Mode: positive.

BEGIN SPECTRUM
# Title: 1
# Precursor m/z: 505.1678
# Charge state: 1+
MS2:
m/z: 87.0441 | ab: 12 | annotation: C4H7O2+
m/z: 89.0597 | ab: 12 | annotation: C4H9O2+
m/z: 133.0860 | ab: 12 | annotation: C6H13O3+
m/z: 181.0485 | ab: 3
m/z: 373.1254 | ab: 3 | annotation: C18H22NaO7+
m/z: 447.3492 | ab: 3
m/z: 505.1676 | ab: 100 | annotation: precursor
END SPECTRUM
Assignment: C23H30NaO11+; most likely C23H30O11 as [M+Na]+. No structure assigned. This ion alone may not settle the call. Confidence 0.85. RT = 1.9 min

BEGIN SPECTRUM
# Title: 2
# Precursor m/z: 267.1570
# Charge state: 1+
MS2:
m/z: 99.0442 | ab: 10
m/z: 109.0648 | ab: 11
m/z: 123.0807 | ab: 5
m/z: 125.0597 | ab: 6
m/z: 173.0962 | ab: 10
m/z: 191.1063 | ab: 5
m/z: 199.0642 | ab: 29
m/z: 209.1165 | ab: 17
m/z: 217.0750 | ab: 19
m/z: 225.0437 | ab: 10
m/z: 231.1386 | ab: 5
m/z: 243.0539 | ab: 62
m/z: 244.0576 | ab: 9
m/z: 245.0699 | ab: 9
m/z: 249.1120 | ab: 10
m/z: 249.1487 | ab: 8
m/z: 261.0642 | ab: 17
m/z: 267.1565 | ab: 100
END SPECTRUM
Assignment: Tentative composition C13H24NaO4+. This scan alone may not settle the call. RT = 1.9 min

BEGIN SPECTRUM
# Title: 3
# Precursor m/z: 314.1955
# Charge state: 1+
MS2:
m/z: 95.0855 | ab: 5 | annotation: C7H11+
m/z: 105.0335 | ab: 9 | annotation: C7H5O+
m/z: 105.0699 | ab: 3
m/z: 107.0491 | ab: 100 | annotation: C7H7O+
m/z: 121.0648 | ab: 3
m/z: 125.0597 | ab: 3
m/z: 133.0648 | ab: 66 | annotation: C9H9O+
m/z: 149.0598 | ab: 60 | annotation: C9H9O2+
m/z: 177.0910 | ab: 4
m/z: 191.1066 | ab: 6
m/z: 245.0697 | ab: 5
m/z: 314.1962 | ab: 4 | annotation: precursor
END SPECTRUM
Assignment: C16H28NO5+; most likely C16H24O5 as [M+NH4]+. No structure assigned. Confidence 0.78. RT = 2.3 min

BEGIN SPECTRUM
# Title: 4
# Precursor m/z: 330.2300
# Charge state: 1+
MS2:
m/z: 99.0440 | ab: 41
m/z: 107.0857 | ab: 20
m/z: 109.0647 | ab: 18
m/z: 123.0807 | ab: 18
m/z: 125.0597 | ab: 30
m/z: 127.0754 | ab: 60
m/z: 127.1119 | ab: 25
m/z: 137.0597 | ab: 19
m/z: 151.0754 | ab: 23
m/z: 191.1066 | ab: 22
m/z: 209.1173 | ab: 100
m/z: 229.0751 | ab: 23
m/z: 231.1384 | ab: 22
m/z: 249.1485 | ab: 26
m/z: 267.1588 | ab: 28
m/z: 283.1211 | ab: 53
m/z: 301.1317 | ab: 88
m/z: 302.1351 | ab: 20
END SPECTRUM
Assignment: By mass alone: 127.1119 C8H15O+, 127.0754 C7H11O2+, 125.0597 C7H9O2+, 123.0807 C8H11O+, 109.0647 C7H9O+, 107.0857 C8H11+, 99.0440 C5H7O2+. No formula scored well. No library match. RT = 2.2 min

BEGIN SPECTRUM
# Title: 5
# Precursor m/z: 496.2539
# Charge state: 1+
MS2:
m/z: 107.0492 | ab: 100 | annotation: C7H7O+
m/z: 108.0525 | ab: 6
m/z: 133.0648 | ab: 19 | annotation: C9H9O+
m/z: 147.0804 | ab: 10 | annotation: C10H11O+
m/z: 161.0962 | ab: 5 | annotation: C11H13O+
m/z: 187.1118 | ab: 23 | annotation: C13H15O+
m/z: 188.1151 | ab: 3
m/z: 281.1533 | ab: 18
m/z: 282.1566 | ab: 4
m/z: 299.1635 | ab: 4
END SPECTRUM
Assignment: Tentatively OCC1OC(OC(CCc2ccc(O)cc2)CC(O)CCc2ccc(O)cc2)C(O)C(O)C1O or a related isomer (C25H34O9, [M+NH4]+). Confidence 0.52. RT = 2.3 min.
Ranked candidates for C25H34O9 [M+NH4]+: OCC1OC(OC(CCc2ccc(O)cc2)CC(O)CCc2ccc(O)cc2)C(O)C(O)C1O: 0.52; OCC1OC(OC(CCc2ccc(O)cc2)C(O)CCCc2ccc(O)cc2)C(O)C(O)C1O: 0.06; other: 0.42

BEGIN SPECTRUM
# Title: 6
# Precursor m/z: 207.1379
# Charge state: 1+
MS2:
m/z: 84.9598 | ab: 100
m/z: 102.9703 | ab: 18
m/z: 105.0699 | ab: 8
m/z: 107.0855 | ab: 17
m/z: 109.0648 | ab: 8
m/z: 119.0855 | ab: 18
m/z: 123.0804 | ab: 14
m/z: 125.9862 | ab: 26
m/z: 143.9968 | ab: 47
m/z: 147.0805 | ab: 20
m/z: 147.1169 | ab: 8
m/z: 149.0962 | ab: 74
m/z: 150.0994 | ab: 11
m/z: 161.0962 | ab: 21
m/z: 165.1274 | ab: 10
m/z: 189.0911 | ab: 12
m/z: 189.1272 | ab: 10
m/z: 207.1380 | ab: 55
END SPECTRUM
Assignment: Composition C13H19O2+; not identified further. RT = 2.0 min

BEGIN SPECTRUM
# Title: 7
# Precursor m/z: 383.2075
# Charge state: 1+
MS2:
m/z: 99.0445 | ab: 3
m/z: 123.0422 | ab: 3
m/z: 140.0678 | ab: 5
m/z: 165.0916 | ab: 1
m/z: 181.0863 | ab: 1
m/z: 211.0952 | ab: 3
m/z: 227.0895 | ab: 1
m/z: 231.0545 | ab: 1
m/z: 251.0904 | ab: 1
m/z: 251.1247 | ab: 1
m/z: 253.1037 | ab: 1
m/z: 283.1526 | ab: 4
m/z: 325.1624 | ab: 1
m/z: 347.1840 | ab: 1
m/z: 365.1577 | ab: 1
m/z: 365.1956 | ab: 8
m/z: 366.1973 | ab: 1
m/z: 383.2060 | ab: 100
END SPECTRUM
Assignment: By mass alone: 165.0916 C10H13O2+, 99.0445 C5H7O2+. No formula scored well. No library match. RT = 2.0 min

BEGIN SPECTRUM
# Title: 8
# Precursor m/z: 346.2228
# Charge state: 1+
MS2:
m/z: 99.0443 | ab: 26 | annotation: C5H7O2+
m/z: 121.1013 | ab: 39 | annotation: C9H13+
m/z: 137.0598 | ab: 30 | annotation: C8H9O2+
m/z: 141.0908 | ab: 14 | annotation: C8H13O2+
m/z: 147.0444 | ab: 14 | annotation: C9H7O2+
m/z: 151.0754 | ab: 14 | annotation: C9H11O2+
m/z: 167.0701 | ab: 24 | annotation: C9H11O3+
m/z: 175.0755 | ab: 32 | annotation: C11H11O2+
m/z: 181.0864 | ab: 31 | annotation: C10H13O3+
m/z: 183.1013 | ab: 24 | annotation: C10H15O3+
m/z: 247.1329 | ab: 24 | annotation: C15H19O3+
m/z: 265.1436 | ab: 100 | annotation: C15H21O4+
m/z: 266.1468 | ab: 16
m/z: 281.1054 | ab: 14
m/z: 283.1542 | ab: 100 | annotation: C15H23O5+
m/z: 284.1569 | ab: 19
m/z: 299.1167 | ab: 26
m/z: 346.2237 | ab: 16 | annotation: precursor
END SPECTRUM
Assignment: Tentative composition C17H32NO6+. Confidence 0.59. RT = 1.8 min

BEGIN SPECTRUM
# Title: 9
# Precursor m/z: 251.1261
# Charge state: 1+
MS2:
m/z: 81.0700 | ab: 1 | annotation: C6H9+
m/z: 95.0856 | ab: 17 | annotation: C7H11+
m/z: 96.0891 | ab: 2
m/z: 99.0441 | ab: 2 | annotation: C5H7O2+
m/z: 102.0912 | ab: 2
m/z: 109.0650 | ab: 2 | annotation: C7H9O+
m/z: 123.0437 | ab: 1 | annotation: C7H7O2+
m/z: 123.0806 | ab: 4 | annotation: C8H11O+
m/z: 125.0963 | ab: 2 | annotation: C8H13O+
m/z: 141.0910 | ab: 3 | annotation: C8H13O2+
m/z: 149.0599 | ab: 2 | annotation: C9H9O2+
m/z: 159.1023 | ab: 2 | annotation: C8H15O3+
m/z: 173.0964 | ab: 2 | annotation: C12H13O+
m/z: 175.0756 | ab: 2
m/z: 193.0832 | ab: 2 | annotation: C9H14NaO3+
m/z: 215.1277 | ab: 6 | annotation: C11H19O4+
m/z: 233.1168 | ab: 3
m/z: 251.1254 | ab: 100 | annotation: precursor
END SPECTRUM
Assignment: Tentative composition C12H20NaO4+. Confidence 0.56. RT = 1.9 min

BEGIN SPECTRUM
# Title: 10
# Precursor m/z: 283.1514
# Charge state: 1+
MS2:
m/z: 89.0597 | ab: 1 | annotation: C4H9O2+
m/z: 95.0491 | ab: 1 | annotation: C6H7O+
m/z: 99.0441 | ab: 3 | annotation: C5H7O2+
m/z: 99.0804 | ab: 1 | annotation: C6H11O+
m/z: 127.0754 | ab: 1
m/z: 165.0905 | ab: 1
m/z: 183.1016 | ab: 1
m/z: 202.1074 | ab: 1
m/z: 205.1222 | ab: 1
m/z: 207.1008 | ab: 1
m/z: 247.1328 | ab: 2
m/z: 265.1411 | ab: 30 | annotation: C13H22NaO4+
m/z: 266.1445 | ab: 5
m/z: 283.1512 | ab: 100 | annotation: precursor
END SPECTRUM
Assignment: C13H24NaO5+; most likely C13H24O5 as [M+Na]+. No structure assigned. Confidence 0.78. RT = 1.9 min

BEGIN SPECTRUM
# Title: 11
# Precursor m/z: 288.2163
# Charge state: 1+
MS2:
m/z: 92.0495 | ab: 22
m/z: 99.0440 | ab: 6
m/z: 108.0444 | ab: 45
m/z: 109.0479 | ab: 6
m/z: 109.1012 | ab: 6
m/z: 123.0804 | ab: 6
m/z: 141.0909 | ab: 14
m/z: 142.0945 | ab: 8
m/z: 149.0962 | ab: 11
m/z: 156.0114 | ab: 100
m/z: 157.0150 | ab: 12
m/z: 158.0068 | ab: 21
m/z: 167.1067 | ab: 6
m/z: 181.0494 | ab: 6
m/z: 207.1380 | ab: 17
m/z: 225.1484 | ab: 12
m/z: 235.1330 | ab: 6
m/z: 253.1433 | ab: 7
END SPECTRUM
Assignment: Tentative composition C15H30NO4+. This scan alone may not settle the call. RT = 2.1 min

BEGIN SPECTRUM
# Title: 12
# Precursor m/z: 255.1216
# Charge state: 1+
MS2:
m/z: 95.0492 | ab: 22 | annotation: C6H7O+
m/z: 97.0649 | ab: 33 | annotation: C6H9O+
m/z: 99.0441 | ab: 100 | annotation: C5H7O2+
m/z: 99.0804 | ab: 18 | annotation: C6H11O+
m/z: 109.0648 | ab: 26 | annotation: C7H9O+
m/z: 123.0802 | ab: 17 | annotation: C8H11O+
m/z: 127.0752 | ab: 26 | annotation: C7H11O2+
m/z: 135.0804 | ab: 20 | annotation: C9H11O+
m/z: 137.0961 | ab: 37 | annotation: C9H13O+
m/z: 141.0546 | ab: 24 | annotation: C7H9O3+
m/z: 149.0234 | ab: 24
m/z: 155.1067 | ab: 21 | annotation: C9H15O2+
m/z: 161.0963 | ab: 19 | annotation: C11H13O+
m/z: 193.0496 | ab: 54 | annotation: C10H9O4+
m/z: 219.1379 | ab: 23
m/z: 237.1124 | ab: 18 | annotation: C13H17O4+
m/z: 237.1484 | ab: 68
m/z: 255.1206 | ab: 38 | annotation: precursor
END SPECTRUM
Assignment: Tentative composition C13H19O5+. Confidence 0.59. RT = 2.1 min

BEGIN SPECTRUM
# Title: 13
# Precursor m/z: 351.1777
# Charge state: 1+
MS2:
m/z: 59.0495 | ab: 3 | annotation: C3H7O+
m/z: 99.0440 | ab: 6 | annotation: C5H7O2+
m/z: 101.0597 | ab: 2 | annotation: C5H9O2+
m/z: 109.0647 | ab: 2 | annotation: C7H9O+
m/z: 123.0803 | ab: 2 | annotation: C8H11O+
m/z: 125.0962 | ab: 3 | annotation: C8H13O+
m/z: 149.0590 | ab: 2 | annotation: C9H9O2+
m/z: 149.0962 | ab: 2 | annotation: C10H13O+
m/z: 167.1070 | ab: 3 | annotation: C10H15O2+
m/z: 183.1021 | ab: 3 | annotation: C10H15O3+
m/z: 195.1011 | ab: 3 | annotation: C11H15O3+
m/z: 197.0442 | ab: 2 | annotation: C9H9O5+
m/z: 251.1256 | ab: 4 | annotation: C12H20NaO4+
m/z: 293.1733 | ab: 3 | annotation: C15H26NaO4+
m/z: 315.1938 | ab: 2
m/z: 333.1673 | ab: 3 | annotation: C17H26NaO5+
m/z: 333.2054 | ab: 5
m/z: 351.1775 | ab: 100 | annotation: precursor
END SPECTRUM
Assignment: C17H28NaO6+; most likely C17H28O6 as [M+Na]+. No structure assigned. Confidence 0.89. RT = 2.3 min

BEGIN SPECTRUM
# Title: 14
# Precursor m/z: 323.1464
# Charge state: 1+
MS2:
m/z: 79.0543 | ab: 8 | annotation: C6H7+
m/z: 83.0492 | ab: 12 | annotation: C5H7O+
m/z: 97.0648 | ab: 8 | annotation: C6H9O+
m/z: 99.0440 | ab: 13 | annotation: C5H7O2+
m/z: 101.0597 | ab: 18 | annotation: C5H9O2+
m/z: 123.0417 | ab: 50 | annotation: C5H8NaO2+
m/z: 123.0805 | ab: 8 | annotation: C8H11O+
m/z: 125.0600 | ab: 7 | annotation: C7H9O2+
m/z: 149.0958 | ab: 7 | annotation: C10H13O+
m/z: 181.0495 | ab: 100 | annotation: C9H9O4+
m/z: 223.0943 | ab: 14 | annotation: C10H16NaO4+
m/z: 237.0285 | ab: 7
m/z: 239.0949 | ab: 14
m/z: 257.1060 | ab: 7
m/z: 301.1013 | ab: 7
m/z: 305.1371 | ab: 7 | annotation: C15H22NaO5+
m/z: 305.1730 | ab: 11
m/z: 323.1458 | ab: 86 | annotation: precursor
END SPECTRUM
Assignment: C15H24NaO6+; most likely C15H24O6 as [M+Na]+. No structure assigned. Confidence 0.81. RT = 2.4 min

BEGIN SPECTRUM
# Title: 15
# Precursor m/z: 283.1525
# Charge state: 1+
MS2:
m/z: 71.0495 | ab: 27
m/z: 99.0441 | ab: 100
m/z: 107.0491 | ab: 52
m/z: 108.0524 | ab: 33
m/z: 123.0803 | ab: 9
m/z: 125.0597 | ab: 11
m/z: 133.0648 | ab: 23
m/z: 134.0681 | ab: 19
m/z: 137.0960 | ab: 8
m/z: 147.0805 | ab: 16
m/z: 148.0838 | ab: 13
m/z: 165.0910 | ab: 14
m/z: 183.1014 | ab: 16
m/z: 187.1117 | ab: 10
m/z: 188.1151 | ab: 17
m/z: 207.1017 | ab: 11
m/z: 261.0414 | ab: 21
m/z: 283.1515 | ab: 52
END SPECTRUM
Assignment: By mass alone: 137.0960 C9H13O+, 125.0597 C7H9O2+, 107.0491 C7H7O+, 99.0441 C5H7O2+, 71.0495 C4H7O+. No formula scored well. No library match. RT = 2.3 min

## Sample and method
Source: Homo sapiens
Instrument: Q Exactive
Time: day 4
Extract: ethanol-water (9:1)
Method: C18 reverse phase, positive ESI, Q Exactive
Material: arm skin swab
